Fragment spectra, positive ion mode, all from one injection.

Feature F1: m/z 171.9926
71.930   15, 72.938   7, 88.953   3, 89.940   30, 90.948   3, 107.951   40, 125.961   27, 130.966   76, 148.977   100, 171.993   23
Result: Likely inorganic or metal-containing ion. Confidence 0.80. RT = 6.2 min

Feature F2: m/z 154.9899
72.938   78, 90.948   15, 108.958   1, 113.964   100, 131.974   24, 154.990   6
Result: Likely inorganic or metal-containing ion. Confidence 0.80. RT = 6.3 min

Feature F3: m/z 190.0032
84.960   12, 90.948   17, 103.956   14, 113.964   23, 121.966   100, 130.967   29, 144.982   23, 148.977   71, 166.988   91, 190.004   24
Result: Likely inorganic or metal-containing ion. Confidence 0.80. RT = 6.3 min

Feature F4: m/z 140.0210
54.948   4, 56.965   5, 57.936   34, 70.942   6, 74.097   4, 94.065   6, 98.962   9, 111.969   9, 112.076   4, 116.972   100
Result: Likely inorganic or metal-containing ion. Confidence 0.80. RT = 6.1 min

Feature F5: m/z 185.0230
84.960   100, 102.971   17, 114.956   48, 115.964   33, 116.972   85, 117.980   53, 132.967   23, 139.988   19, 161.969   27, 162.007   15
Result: Likely inorganic or metal-containing ion. Confidence 0.80. RT = 6.2 min

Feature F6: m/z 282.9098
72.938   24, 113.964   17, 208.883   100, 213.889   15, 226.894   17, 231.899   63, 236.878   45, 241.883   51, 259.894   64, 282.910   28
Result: Likely inorganic or metal-containing ion. Confidence 0.80. RT = 6.2 min

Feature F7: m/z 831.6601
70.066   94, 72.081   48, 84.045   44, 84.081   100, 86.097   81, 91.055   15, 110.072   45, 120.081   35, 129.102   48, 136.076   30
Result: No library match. No confident formula. Fragments with one fitting formula: 120.081 C8H10N+, 110.072 C5H8N3+, 91.055 C7H7+, 86.097 C5H12N+, 84.081 C5H10N+, 84.045 C4H6NO+, 72.081 C4H10N+, 70.066 C4H8N+. Possible markers: 120.081 (phenylalanine immonium), 110.072 (histidine immonium), 86.097 (leucine or isoleucine immonium). RT = 6.1 min

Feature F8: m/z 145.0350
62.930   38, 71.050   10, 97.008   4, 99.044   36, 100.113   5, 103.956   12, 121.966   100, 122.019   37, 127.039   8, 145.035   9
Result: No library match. No confident formula. RT = 6.0 min

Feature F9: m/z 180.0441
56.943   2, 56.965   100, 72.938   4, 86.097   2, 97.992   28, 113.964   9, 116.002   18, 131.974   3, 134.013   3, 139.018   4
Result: Reads as calcium adduct ion (CaC6H10N3O+). Confidence 0.94. RT = 6.3 min

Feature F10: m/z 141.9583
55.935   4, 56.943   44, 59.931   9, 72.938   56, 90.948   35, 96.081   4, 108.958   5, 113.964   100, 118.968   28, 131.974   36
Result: Likely inorganic or metal-containing ion. Confidence 0.80. RT = 6.1 min

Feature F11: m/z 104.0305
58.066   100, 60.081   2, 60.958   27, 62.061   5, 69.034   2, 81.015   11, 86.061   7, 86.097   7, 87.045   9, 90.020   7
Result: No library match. No confident formula. RT = 6.0 min

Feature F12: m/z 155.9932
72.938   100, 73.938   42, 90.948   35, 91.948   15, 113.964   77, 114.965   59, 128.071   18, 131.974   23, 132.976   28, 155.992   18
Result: Likely inorganic or metal-containing ion. Confidence 0.80. RT = 6.0 min

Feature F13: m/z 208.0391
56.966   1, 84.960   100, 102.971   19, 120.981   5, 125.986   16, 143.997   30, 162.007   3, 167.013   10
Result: Reads as calcium adduct ion (CaC7H10N3O2+). Confidence 0.80. RT = 6.0 min

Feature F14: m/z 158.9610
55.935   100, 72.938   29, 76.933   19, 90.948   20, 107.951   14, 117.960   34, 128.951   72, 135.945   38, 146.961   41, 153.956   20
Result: Likely inorganic or metal-containing ion. Confidence 0.80. RT = 6.3 min

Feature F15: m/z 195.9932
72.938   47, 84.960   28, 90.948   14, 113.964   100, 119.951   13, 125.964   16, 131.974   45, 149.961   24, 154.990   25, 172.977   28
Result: Likely inorganic or metal-containing ion. Confidence 0.80. RT = 6.0 min

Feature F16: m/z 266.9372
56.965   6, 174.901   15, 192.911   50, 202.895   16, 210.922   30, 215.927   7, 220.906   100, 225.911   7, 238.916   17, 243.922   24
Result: Likely inorganic or metal-containing ion. Confidence 0.80. RT = 6.3 min

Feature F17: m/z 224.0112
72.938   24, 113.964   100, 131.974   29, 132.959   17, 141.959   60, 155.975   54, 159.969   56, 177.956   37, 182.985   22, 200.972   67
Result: Likely inorganic or metal-containing ion. Confidence 0.80. RT = 6.2 min

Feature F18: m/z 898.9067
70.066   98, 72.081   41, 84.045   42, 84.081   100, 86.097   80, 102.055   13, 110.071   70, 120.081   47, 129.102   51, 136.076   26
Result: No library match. No confident formula. Fragments with one fitting formula: 129.102 C6H13N2O+, 120.081 C8H10N+, 110.071 C5H8N3+, 102.055 C4H8NO2+, 86.097 C5H12N+, 84.081 C5H10N+, 84.045 C4H6NO+, 72.081 C4H10N+, 70.066 C4H8N+. Possible markers: 120.081 (phenylalanine immonium), 110.071 (histidine immonium), 86.097 (leucine or isoleucine immonium). RT = 6.1 min

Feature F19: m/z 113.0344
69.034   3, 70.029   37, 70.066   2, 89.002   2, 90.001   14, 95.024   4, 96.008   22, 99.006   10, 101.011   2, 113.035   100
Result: Tentatively Uracil, O=c1cc[nH]c(=O)[nH]1 (C4H4N2O2, [M+H]+). Confidence 0.66. RT = 6.1 min.
Ranked candidates for C4H4N2O2 [M+H]+: Uracil, O=c1cc[nH]c(=O)[nH]1 0.66; not listed 0.34
Annotated peaks: 70.029 = C3H4NO+ (loss of HNCO); 95.024 = C4H3N2O+ (loss of H2O); 96.008 = C4H2NO2+ (loss of NH3); 113.035 = precursor

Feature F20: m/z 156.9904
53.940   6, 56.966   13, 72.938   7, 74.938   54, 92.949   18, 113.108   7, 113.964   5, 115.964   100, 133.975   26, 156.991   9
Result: Likely inorganic or metal-containing ion. Confidence 0.80. RT = 6.3 min

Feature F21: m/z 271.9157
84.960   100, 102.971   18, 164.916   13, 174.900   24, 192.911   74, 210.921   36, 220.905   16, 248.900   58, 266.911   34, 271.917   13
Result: Likely inorganic or metal-containing ion. Confidence 0.80. RT = 6.3 min

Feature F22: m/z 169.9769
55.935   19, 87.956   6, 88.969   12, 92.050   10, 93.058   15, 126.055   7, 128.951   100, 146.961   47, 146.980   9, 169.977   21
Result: Likely inorganic or metal-containing ion. Confidence 0.80. RT = 6.1 min

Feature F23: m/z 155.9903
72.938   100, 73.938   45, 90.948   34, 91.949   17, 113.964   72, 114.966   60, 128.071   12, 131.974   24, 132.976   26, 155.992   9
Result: Likely inorganic or metal-containing ion. Confidence 0.80. RT = 6.3 min

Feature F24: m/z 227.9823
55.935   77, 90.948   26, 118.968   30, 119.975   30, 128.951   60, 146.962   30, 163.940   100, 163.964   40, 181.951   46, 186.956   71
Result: Likely inorganic or metal-containing ion. Confidence 0.80. RT = 6.2 min

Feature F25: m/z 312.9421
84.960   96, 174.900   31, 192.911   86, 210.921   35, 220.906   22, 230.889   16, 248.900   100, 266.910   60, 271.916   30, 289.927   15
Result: Likely inorganic or metal-containing ion. Confidence 0.80. RT = 6.1 min

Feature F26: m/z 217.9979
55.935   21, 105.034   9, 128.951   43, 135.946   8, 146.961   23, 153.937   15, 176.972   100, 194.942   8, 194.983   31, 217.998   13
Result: Likely inorganic or metal-containing ion. Confidence 0.80. RT = 6.3 min

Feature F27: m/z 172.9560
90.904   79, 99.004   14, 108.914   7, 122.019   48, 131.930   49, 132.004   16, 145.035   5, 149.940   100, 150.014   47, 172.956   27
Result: Likely inorganic or metal-containing ion. Confidence 0.80. RT = 6.1 min

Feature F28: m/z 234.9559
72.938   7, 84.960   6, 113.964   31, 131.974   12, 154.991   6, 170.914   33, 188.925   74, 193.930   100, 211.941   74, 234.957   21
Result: Likely inorganic or metal-containing ion. Confidence 0.80. RT = 6.3 min

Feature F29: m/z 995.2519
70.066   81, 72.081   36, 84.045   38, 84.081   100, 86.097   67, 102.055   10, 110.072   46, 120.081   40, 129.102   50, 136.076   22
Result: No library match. No confident formula. Fragments with one fitting formula: 120.081 C8H10N+, 110.072 C5H8N3+, 102.055 C4H8NO2+, 86.097 C5H12N+, 84.081 C5H10N+, 84.045 C4H6NO+, 72.081 C4H10N+, 70.066 C4H8N+. Possible markers: 120.081 (phenylalanine immonium), 110.072 (histidine immonium), 86.097 (leucine or isoleucine immonium). RT = 6.1 min

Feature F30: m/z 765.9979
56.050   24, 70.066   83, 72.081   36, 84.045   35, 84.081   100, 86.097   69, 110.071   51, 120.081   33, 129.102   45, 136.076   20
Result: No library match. No confident formula. Fragments with one fitting formula: 136.076 C8H10NO+, 120.081 C8H10N+, 110.071 C5H8N3+, 86.097 C5H12N+, 84.081 C5H10N+, 84.045 C4H6NO+, 72.081 C4H10N+, 70.066 C4H8N+, 56.050 C3H6N+. Possible markers: 136.076 (tyrosine immonium), 120.081 (phenylalanine immonium), 110.071 (histidine immonium). RT = 6.1 min

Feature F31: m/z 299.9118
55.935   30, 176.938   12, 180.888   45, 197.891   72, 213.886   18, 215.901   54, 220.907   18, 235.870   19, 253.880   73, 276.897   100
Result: Likely inorganic or metal-containing ion. Confidence 0.80. RT = 6.2 min

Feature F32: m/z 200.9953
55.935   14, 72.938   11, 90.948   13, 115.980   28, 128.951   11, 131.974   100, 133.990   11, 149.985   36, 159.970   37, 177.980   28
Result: Likely inorganic or metal-containing ion. Confidence 0.80. RT = 6.3 min

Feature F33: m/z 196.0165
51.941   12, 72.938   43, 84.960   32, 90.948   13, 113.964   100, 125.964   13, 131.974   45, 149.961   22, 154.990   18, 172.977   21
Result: Likely inorganic or metal-containing ion. Confidence 0.80. RT = 6.2 min

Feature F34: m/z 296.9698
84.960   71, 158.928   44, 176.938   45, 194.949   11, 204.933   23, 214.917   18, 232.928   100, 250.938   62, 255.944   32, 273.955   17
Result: Likely inorganic or metal-containing ion. Confidence 0.80. RT = 6.1 min

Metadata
Instrument: Q Exactive Plus
Run details: run type: pooled QC; method: positive mode, C8 column, Q Exactive Plus
Dataset: Leishmania-8-13-2020-Hamster-liver-gut-spleen-negative
